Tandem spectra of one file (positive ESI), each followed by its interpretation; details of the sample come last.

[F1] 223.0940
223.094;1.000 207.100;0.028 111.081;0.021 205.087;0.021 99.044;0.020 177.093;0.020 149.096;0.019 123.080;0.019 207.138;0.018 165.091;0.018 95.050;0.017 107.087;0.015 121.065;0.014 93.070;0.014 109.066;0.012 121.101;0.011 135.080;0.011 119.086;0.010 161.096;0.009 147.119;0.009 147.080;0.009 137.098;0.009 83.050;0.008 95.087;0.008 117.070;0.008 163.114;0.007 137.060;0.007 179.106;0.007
Tentative composition C10H16NaO4+. Retention 93 s.

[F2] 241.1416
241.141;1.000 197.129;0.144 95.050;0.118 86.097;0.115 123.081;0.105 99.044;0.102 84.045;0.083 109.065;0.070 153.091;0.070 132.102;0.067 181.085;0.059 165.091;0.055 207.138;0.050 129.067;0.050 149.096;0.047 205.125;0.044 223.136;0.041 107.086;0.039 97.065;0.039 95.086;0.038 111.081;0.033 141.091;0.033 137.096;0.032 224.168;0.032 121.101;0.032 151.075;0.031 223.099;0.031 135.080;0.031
Small ions: 149.096 C10H13O+, 132.102 C6H14NO2+, 121.101 C9H13+, 86.097 C5H12N+. Often a marker: 86.097 (leucine or isoleucine immonium); isomers are possible. Formula: undetermined. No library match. Retention 114 s.

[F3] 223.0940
223.094;1.000[C10H16NaO4+ (precursor)] 136.112;0.200 207.141;0.124 89.060;0.122[C4H9O2+] 99.045;0.115 87.044;0.115[C4H7O2+] 111.082;0.105 95.050;0.087[C6H7O+] 149.096;0.085[C10H13O+ (loss of H3NaO3)] 165.091;0.077[C10H13O2+ (loss of H3NaO2)] 109.066;0.071 103.076;0.069[C5H11O2+] 123.080;0.068 107.086;0.063[C8H11+] 85.065;0.057[C5H9O+] 139.075;0.057[C8H11O2+ (loss of C2H5NaO2)] 205.084;0.052[C10H14NaO3+ (loss of H2O)] 137.096;0.050[C9H13O+ (loss of CH3NaO3)] 119.086;0.050[C9H11+] 205.122;0.048 135.080;0.045[C9H11O+ (loss of CH5NaO3)] 93.070;0.045[C7H9+] 113.061;0.044 121.065;0.042[C8H9O+] 163.112;0.041 81.070;0.041[C6H9+] 149.023;0.039 97.065;0.038[C6H9O+]
Tentative composition C10H16NaO4+. (p = 0.58). Retention 105 s.

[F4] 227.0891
125.096;1.000 227.089;0.683[C9H16NaO5+ (precursor)] 123.081;0.357 167.070;0.333[C9H11O3+ (loss of H5NaO2)] 209.157;0.269 99.044;0.252[C5H7O2+] 109.065;0.241[C7H9O+] 151.112;0.238 109.101;0.237[C8H13+] 151.075;0.193[C9H11O2+ (loss of H5NaO3)] 125.060;0.182[C7H9O2+] 149.096;0.174 107.086;0.173[C8H11+] 95.050;0.159[C6H7O+] 95.086;0.150[C7H11+] 121.101;0.150 93.070;0.143[C7H9+] 111.081;0.135[C7H11O+] 183.031;0.134 165.091;0.132 167.107;0.130 85.065;0.128[C5H9O+] 81.070;0.128[C6H9+] 127.076;0.126[C7H11O2+] 105.070;0.124[C8H9+] 191.146;0.124 97.066;0.123 209.083;0.113
C9H16NaO5+; most likely C9H16O5 as [M+Na]+. No structure assigned. Another ion of the same compound would help confirm this. (p = 0.90). Retention 98 s.

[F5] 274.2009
153.091;1.000 211.132;0.970[C12H19O3+ (loss of C2H9NO)] 140.107;0.740[C8H14NO+] 95.050;0.708[C6H7O+] 99.044;0.643[C5H7O2+] 228.159;0.637[C12H22NO3+ (loss of C2H6O)] 274.203;0.422[C14H28NO4+ (precursor)] 95.086;0.412[C7H11+] 229.166;0.405 187.133;0.385[C10H19O3+ (loss of C4H9NO)] 123.081;0.368 216.081;0.362 109.066;0.338 101.060;0.337[C5H9O2+] 247.100;0.330 111.081;0.321[C7H11O+] 216.163;0.316 135.080;0.297[C9H11O+] 116.035;0.293[C4H6NO3+] 169.122;0.286[C10H17O2+] 232.154;0.270[C11H22NO4+ (loss of C3H6)] 155.070;0.252 193.123;0.249[C12H17O2+ (loss of C2H11NO2)] 97.065;0.238[C6H9O+] 93.071;0.238 158.120;0.236 133.101;0.232[C10H13+] 241.106;0.229
Tentative composition C14H28NO4+. A better scan would help confirm this. (p = 0.81). Retention 112 s.

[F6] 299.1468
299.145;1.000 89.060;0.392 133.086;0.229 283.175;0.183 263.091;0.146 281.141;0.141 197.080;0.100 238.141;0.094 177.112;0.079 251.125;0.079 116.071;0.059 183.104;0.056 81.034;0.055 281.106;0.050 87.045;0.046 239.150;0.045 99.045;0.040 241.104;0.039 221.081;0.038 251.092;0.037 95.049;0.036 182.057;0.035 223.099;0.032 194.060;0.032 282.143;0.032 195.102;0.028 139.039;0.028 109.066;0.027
Small ions: 133.086 C6H13O3+, 116.071 C5H10NO2+, 99.045 C5H7O2+, 95.049 C6H7O+, 89.060 C4H9O2+, 87.045 C4H7O2+, 81.034 C5H5O+. Often a marker: 133.086 (polyethylene glycol unit), 89.060 (polyethylene glycol unit); isomers are possible. Formula: undetermined. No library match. Retention 101 s.

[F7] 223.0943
223.094;1.000[C10H16NaO4+ (precursor)] 95.050;0.264[C6H7O+] 205.083;0.195[C10H14NaO3+ (loss of H2O)] 123.080;0.189 99.044;0.189[C5H7O2+] 207.065;0.185 165.091;0.180[C10H13O2+ (loss of H3NaO2)] 136.112;0.168 149.023;0.141 207.141;0.137 109.065;0.131[C7H9O+] 149.096;0.126[C10H13O+ (loss of H3NaO3)] 119.086;0.115[C9H11+] 175.039;0.110 93.070;0.105[C7H9+] 111.081;0.100[C7H11O+] 205.122;0.097 137.096;0.097[C9H13O+ (loss of CH3NaO3)] 121.065;0.096[C8H9O+] 147.080;0.089[C10H11O+ (loss of H5NaO3)] 135.080;0.087[C9H11O+ (loss of CH5NaO3)] 121.103;0.086 87.045;0.082[C4H7O2+] 107.086;0.080[C8H11+] 95.086;0.079[C7H11+] 165.054;0.077 161.098;0.075 105.070;0.075[C8H9+]
C10H16NaO4+; most likely C10H16O4 as [M+Na]+. No structure assigned. (p = 0.84). Retention 111 s.

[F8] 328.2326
283.175;1.000[C12H27O7+ (loss of C2H7N)] 89.060;0.772[C4H9O2+] 133.086;0.613[C6H13O3+] 177.112;0.232[C8H17O4+] 284.178;0.175 328.233;0.081[C14H34NO7+ (precursor)] 134.089;0.050 195.122;0.050[C8H19O5+] 239.148;0.042[C10H23O6+ (loss of C4H11NO)]
Tentatively CCOCCOCCOCCOCCOCCOCCO (C14H30O7, [M+NH4]+). Likely class: Organooxygen compounds. (p = 0.62). Retention 94 s.
Chance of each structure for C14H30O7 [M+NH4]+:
0.62 CCOCCOCCOCCOCCOCCOCCO
0.38 other

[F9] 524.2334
195.101;1.000[C11H15O3+] 211.075;0.768[C14H11O2+] 311.127;0.447 253.086;0.217[C16H13O3+] 293.117;0.180 275.106;0.177[C19H15O2+] 196.105;0.145 347.148;0.106[C19H23O6+] 185.081;0.092[C9H13O4+] 225.091;0.077[C15H13O2+] 269.117;0.075[C17H17O3+] 251.109;0.075 163.077;0.073 251.130;0.068 140.068;0.057 257.100;0.056 167.073;0.053 85.029;0.051[C4H5O2+] 107.051;0.041 265.126;0.040
C22H38NO13+; most likely C22H34O13 as [M+NH4]+. No structure assigned. A better scan would help confirm this. (p = 0.82). Retention 115 s.

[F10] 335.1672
303.141;1.000[C12H24NaO7+ (loss of CH4O)] 335.167;0.546[C13H28NaO8+ (precursor)] 304.144;0.172
Tentative composition C13H28NaO8+. Another ion of the same compound would help confirm this. (p = 0.63). Retention 106 s.

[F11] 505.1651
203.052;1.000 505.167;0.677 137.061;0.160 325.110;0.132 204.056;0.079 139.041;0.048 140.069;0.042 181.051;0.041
Formula: undetermined. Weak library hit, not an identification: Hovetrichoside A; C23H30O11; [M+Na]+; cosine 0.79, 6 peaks. Retention 95 s.

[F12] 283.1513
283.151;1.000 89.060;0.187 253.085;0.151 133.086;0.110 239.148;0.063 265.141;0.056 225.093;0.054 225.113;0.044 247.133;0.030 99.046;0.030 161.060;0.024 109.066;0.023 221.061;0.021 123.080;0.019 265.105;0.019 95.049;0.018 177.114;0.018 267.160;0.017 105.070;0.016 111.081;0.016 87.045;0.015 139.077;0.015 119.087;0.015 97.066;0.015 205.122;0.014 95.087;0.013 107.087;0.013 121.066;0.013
Tentative composition C13H24NaO5+. Retention 101 s.

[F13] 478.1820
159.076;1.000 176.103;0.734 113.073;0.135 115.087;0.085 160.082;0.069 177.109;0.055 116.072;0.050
Small ions: 159.076 C6H11N2O3+, 115.087 C5H11N2O+. Formula: undetermined. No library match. Retention 89 s.

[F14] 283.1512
283.151;1.000[C13H24NaO5+ (precursor)] 265.141;0.184[C13H22NaO4+ (loss of H2O)] 99.044;0.099[C5H7O2+] 89.060;0.055[C4H9O2+] 225.110;0.052[C10H18NaO4+ (loss of C3H6O)] 95.050;0.047[C6H7O+] 266.145;0.038 109.065;0.033[C7H9O+] 247.132;0.032 123.081;0.031 111.081;0.030[C7H11O+] 207.101;0.029 125.060;0.029[C7H9O2+] 205.122;0.029[C13H17O2+ (loss of H7NaO3)] 165.093;0.026 133.086;0.025[C6H13O3+] 107.086;0.024[C8H11+] 189.094;0.023 183.102;0.022[C10H15O3+] 95.086;0.022[C7H11+] 149.096;0.022[C10H13O+] 139.077;0.021 93.070;0.021[C7H9+] 187.112;0.020[C13H15O+ (loss of H9NaO4)] 153.093;0.019 121.101;0.018[C9H13+] 161.098;0.018 265.113;0.018
C13H24NaO5+; most likely C13H24O5 as [M+Na]+. No structure assigned. A better scan would help confirm this. (p = 0.78). Retention 116 s.

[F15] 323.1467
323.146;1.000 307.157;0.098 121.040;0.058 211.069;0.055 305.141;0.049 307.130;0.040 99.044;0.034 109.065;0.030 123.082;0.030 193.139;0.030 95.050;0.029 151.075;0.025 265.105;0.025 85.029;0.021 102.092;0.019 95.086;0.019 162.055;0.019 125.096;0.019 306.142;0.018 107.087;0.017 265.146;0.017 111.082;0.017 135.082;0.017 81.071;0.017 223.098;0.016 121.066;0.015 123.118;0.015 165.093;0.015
Small ions: 109.065 C7H9O+, 102.092 C5H12NO+, 99.044 C5H7O2+, 95.086 C7H11+, 95.050 C6H7O+, 85.029 C4H5O2+. Formula: undetermined. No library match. Retention 117 s.

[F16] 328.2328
283.175;1.000[C12H27O7+ (loss of C2H7N)] 89.060;0.739[C4H9O2+] 133.086;0.618[C6H13O3+] 177.112;0.236[C8H17O4+] 284.178;0.167 328.233;0.081[C14H34NO7+ (precursor)] 195.123;0.049[C8H19O5+] 239.149;0.046[C10H23O6+ (loss of C4H11NO)] 134.089;0.044
Tentatively CCOCCOCCOCCOCCOCCOCCO (C14H30O7, [M+NH4]+). Likely class: Organooxygen compounds. (p = 0.62). Retention 88 s.
Chance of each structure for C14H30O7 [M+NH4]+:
0.62 CCOCCOCCOCCOCCOCCOCCO
0.38 other

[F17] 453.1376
139.039;1.000[C7H7O3+] 123.044;0.523[C7H7O2+] 165.057;0.247 291.086;0.229[C15H15O6+] 147.044;0.143[C9H7O2+] 140.044;0.088 85.029;0.075[C4H5O2+] 292.089;0.055 207.065;0.054[C11H11O4+] 151.041;0.047 140.070;0.041 124.049;0.040
Tentatively Catechin 7-O-glucopyranoside, OCC1OC(Oc2cc(O)c3c(c2)OC(c2ccc(O)c(O)c2)C(O)C3)C(O)C(O)C1O or a related isomer (C21H24O11, [M+H]+). Likely class: Flavonoids. (p = 0.50). Retention 88 s.
Chance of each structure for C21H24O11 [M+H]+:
0.50 Catechin 7-O-glucopyranoside, OCC1OC(Oc2cc(O)c3c(c2)OC(c2ccc(O)c(O)c2)C(O)C3)C(O)C(O)C1O
0.17 Catechin-5-O-glucoside, OCC1OC(Oc2cc(O)cc3c2CC(O)C(c2ccc(O)c(O)c2)O3)C(O)C(O)C1O
0.07 Catechin 4'-O-glucopyranoside, OCC1OC(Oc2ccc(C3Oc4cc(O)cc(O)c4CC3O)cc2O)C(O)C(O)C1O
0.05 Catechin 3'-glucoside, OCC1OC(Oc2cc(C3Oc4cc(O)cc(O)c4CC3O)ccc2O)C(O)C(O)C1O
0.21 other

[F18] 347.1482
211.075;1.000[C14H11O2+] 253.085;0.194[C16H13O3+ (loss of C3H10O3)] 212.078;0.181 275.106;0.149[C19H15O2+ (loss of H8O4)] 225.091;0.138[C15H13O2+] 251.106;0.120[C17H15O2+ (loss of C2H8O4)] 311.127;0.095[C19H19O4+ (loss of 2 H2O)] 257.096;0.069[C19H13O+ (loss of H10O5)] 185.081;0.064[C9H13O4+] 293.116;0.063[C19H17O3+ (loss of 3 H2O)] 269.117;0.056[C17H17O3+ (loss of C2H6O3)] 254.089;0.045
Tentatively Oc1ccc2cc1-c1cc(ccc1O)CC(O)C(O)CC(O)C(O)C2 or a related isomer (C19H22O6, [M+H]+). (p = 0.51). Retention 117 s.
Chance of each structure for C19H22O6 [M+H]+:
0.35 Oc1ccc2cc1-c1cc(ccc1O)CC(O)C(O)CC(O)C(O)C2
0.11 Oc1ccc2cc1-c1cc(ccc1O)CC(O)C(O)C(O)CC(O)C2
0.54 other

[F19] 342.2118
181.049;1.000[C9H9O4+] 103.039;0.106[C4H7O3+] 87.045;0.102[C4H7O2+] 297.154;0.099[C12H25O8+ (loss of C2H7N)] 325.091;0.098 182.053;0.091 89.060;0.088[C4H9O2+] 133.086;0.067[C6H13O3+] 81.034;0.057[C5H5O+] 175.099;0.052 155.070;0.051[C8H11O3+] 199.063;0.046 140.047;0.046
Tentative composition C14H32NO8+. (p = 0.67). Retention 92 s.

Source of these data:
Listed for the study as a whole: Homo sapiens, environmental samples
Acquired on: Orbitrap (Q-Exactive)
Study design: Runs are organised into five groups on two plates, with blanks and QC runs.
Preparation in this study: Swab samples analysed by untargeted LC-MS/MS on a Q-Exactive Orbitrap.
This injection: material: swab
Repository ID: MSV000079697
